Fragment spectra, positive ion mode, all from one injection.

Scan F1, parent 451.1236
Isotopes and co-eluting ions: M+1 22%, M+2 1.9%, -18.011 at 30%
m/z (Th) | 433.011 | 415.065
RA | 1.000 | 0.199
Ion formula probably C21H23O11+. A better scan would help confirm this. Much of the strong signal is not assigned to this ion. Retention time: 20.2 min. CE 35.

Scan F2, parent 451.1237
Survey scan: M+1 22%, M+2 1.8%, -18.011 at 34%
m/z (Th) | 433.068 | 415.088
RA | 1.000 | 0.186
Ion formula probably C21H23O11+. A better scan would help confirm this. Much of the strong signal is not assigned to this ion. Retention time: 20.2 min. CE 35.

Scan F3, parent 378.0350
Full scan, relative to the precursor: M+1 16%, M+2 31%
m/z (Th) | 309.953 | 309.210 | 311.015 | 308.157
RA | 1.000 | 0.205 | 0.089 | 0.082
Reads as inorganic or metal-containing ion. A better scan would help confirm this. Retention time: 20.7 min. CE 35.

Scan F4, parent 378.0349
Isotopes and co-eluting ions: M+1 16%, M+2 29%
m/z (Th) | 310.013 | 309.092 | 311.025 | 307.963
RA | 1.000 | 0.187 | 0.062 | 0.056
Reads as inorganic or metal-containing ion. A better scan would help confirm this. Retention time: 20.8 min. CE 35.

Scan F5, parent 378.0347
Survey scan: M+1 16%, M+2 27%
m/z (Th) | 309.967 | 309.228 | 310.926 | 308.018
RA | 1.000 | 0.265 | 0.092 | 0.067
Reads as inorganic or metal-containing ion. A better scan would help confirm this. Retention time: 21.7 min. CE 35.

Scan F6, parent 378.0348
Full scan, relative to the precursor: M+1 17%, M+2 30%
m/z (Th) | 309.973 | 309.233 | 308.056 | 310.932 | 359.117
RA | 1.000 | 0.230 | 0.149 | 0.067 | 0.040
Reads as inorganic or metal-containing ion. A better scan would help confirm this. Retention time: 20.3 min. CE 35.

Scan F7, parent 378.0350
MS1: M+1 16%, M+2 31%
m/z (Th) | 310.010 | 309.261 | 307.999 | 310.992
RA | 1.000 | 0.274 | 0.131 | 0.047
Reads as inorganic or metal-containing ion. A better scan would help confirm this. Retention time: 21.9 min. CE 35.

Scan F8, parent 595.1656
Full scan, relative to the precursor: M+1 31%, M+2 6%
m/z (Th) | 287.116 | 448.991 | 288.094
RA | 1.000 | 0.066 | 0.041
Ion formula probably C27H31O15+. A better scan would help confirm this. Much of the strong signal is not assigned to this ion. Retention time: 21.9 min. CE 35.

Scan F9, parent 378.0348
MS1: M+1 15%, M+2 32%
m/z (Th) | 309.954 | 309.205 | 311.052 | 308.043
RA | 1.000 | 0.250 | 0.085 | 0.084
Reads as inorganic or metal-containing ion. A better scan would help confirm this. Retention time: 20.8 min. CE 35.

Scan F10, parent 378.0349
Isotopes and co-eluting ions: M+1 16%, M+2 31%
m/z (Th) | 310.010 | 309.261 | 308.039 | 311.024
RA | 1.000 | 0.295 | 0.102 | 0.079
Reads as inorganic or metal-containing ion. A better scan would help confirm this. Retention time: 20.2 min. CE 35.

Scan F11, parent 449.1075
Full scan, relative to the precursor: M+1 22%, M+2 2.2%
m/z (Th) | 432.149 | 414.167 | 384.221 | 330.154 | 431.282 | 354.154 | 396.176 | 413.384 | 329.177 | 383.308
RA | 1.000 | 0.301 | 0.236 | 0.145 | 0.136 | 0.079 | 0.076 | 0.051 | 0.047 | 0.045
Ion formula probably C21H21O11+. A better scan would help confirm this. Much of the strong signal is not assigned to this ion. Retention time: 21.1 min. CE 35.

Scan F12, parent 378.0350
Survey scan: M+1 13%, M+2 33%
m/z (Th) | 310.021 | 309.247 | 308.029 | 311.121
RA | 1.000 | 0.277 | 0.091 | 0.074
Reads as inorganic or metal-containing ion. A better scan would help confirm this. Retention time: 20.5 min. CE 35.

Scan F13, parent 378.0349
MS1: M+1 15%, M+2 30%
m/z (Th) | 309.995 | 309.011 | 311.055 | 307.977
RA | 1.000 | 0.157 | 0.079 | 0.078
Reads as inorganic or metal-containing ion. A better scan would help confirm this. Retention time: 20.2 min. CE 35.

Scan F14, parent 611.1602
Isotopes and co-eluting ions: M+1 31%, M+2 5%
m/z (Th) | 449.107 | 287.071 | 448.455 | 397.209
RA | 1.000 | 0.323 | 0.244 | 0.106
label | C21H21O11+ | C19H11O3+ | - | -
Ion formula probably C27H31O16+. Retention time: 20.3 min. CE 35.
Possible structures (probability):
- Luteolin-7,3'-di-O-glucoside, O=c1cc(-c2ccc(O)c(OC3OC(CO)C(O)C(O)C3O)c2)oc2cc(OC3OC(CO)C(O)C(O)C3O)cc(O)c12 as [M+H]+ 8%
- OCC1OC(Oc2ccc(-c3[o+]c4cc(O)cc(O)c4cc3OC3OC(CO)C(O)C(O)C3O)cc2O)C(O)C(O)C1O as [M]+ 3%
- something else 89%

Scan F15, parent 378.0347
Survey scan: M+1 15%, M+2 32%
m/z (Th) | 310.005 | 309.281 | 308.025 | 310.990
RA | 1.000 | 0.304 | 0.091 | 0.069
Reads as inorganic or metal-containing ion. A better scan would help confirm this. Retention time: 20.4 min. CE 35.

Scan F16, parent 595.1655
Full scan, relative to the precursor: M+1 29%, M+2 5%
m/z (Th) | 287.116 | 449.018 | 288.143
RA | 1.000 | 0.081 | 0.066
Ion formula probably C27H31O15+. A better scan would help confirm this. Much of the strong signal is not assigned to this ion. Retention time: 21.9 min. CE 35.

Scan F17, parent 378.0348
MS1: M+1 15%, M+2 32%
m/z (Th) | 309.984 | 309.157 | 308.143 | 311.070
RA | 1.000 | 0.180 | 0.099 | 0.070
Reads as inorganic or metal-containing ion. A better scan would help confirm this. Retention time: 20.5 min. CE 35.

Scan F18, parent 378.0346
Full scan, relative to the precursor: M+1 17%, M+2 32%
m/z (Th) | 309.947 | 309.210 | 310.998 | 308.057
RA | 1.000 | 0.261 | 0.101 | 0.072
Reads as inorganic or metal-containing ion. Retention time: 21.8 min. CE 35.

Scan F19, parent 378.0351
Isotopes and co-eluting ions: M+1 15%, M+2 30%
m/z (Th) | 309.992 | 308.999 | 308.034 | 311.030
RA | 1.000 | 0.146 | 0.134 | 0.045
Reads as inorganic or metal-containing ion. A better scan would help confirm this. Retention time: 20.7 min. CE 35.

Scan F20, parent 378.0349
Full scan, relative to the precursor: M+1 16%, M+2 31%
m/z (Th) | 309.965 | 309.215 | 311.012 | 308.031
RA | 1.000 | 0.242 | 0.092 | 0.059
Reads as inorganic or metal-containing ion. A better scan would help confirm this. Retention time: 20.5 min. CE 35.

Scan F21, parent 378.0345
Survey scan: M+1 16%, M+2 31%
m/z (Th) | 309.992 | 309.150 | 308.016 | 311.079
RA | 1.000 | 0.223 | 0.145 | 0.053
Reads as inorganic or metal-containing ion. A better scan would help confirm this. Retention time: 21.8 min. CE 35.

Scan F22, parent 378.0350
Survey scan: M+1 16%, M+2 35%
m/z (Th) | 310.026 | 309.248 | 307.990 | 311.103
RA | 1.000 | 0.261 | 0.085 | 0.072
Reads as inorganic or metal-containing ion. A better scan would help confirm this. Retention time: 20.2 min. CE 35.

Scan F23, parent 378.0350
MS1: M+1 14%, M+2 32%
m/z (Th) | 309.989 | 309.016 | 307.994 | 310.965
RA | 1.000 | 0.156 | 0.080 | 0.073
Reads as inorganic or metal-containing ion. A better scan would help confirm this. Retention time: 20.7 min. CE 35.

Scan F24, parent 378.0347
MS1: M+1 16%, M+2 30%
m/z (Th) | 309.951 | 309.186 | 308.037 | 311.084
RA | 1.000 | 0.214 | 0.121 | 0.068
Reads as inorganic or metal-containing ion. A better scan would help confirm this. Retention time: 20.9 min. CE 35.

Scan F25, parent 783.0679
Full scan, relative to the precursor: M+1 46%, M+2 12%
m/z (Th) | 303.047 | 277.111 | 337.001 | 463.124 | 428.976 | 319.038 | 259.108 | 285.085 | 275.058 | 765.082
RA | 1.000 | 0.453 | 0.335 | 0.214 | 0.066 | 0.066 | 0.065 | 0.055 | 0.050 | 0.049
Ion formula probably C34H23O22+. A better scan would help confirm this. Retention time: 20.8 min. CE 35.

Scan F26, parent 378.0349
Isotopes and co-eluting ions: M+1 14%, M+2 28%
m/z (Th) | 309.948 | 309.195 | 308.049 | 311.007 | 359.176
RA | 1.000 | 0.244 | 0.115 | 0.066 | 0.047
Reads as inorganic or metal-containing ion. A better scan would help confirm this. Retention time: 20.3 min. CE 35.

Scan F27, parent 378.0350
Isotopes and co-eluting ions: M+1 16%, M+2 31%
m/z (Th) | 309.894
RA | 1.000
Reads as inorganic or metal-containing ion. A better scan would help confirm this. Retention time: 20.4 min. CE 35.

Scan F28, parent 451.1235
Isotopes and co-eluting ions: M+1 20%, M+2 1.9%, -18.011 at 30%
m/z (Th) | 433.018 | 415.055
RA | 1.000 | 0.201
Ion formula probably C21H23O11+. A better scan would help confirm this. Much of the strong signal is not assigned to this ion. Retention time: 20.2 min. CE 35.

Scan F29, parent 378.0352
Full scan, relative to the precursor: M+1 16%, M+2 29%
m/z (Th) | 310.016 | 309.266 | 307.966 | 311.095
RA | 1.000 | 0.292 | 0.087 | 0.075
Reads as inorganic or metal-containing ion. A better scan would help confirm this. Retention time: 20.6 min. CE 35.

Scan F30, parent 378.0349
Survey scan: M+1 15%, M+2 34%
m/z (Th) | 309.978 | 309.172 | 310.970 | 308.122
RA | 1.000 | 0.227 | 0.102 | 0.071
Reads as inorganic or metal-containing ion. A better scan would help confirm this. Retention time: 20.4 min. CE 35.

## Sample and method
Listed for the study as a whole: Jatropha curcas, blank sample
Mass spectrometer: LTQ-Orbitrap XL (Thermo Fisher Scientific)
This injection: isolate: KDRI2022_SE15_JC0001; dev stage: stage 1 (female flower-buds); tissue: fruit; organism: Jatropha curcas
Data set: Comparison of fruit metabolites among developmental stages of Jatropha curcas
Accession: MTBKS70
